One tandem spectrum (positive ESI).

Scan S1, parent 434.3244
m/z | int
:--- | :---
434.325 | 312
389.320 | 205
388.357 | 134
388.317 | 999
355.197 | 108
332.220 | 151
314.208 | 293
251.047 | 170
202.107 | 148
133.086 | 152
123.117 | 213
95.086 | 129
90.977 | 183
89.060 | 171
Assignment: Ion formula probably C26H44NO4+. The call may need more than this one scan. RT 5.4 min.

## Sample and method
Species: Mus musculus
Instrument: Q Exactive Plus
This injection: strain: Neuro-2a; material: cells; dose: 0; treatment: untreated control
Dataset: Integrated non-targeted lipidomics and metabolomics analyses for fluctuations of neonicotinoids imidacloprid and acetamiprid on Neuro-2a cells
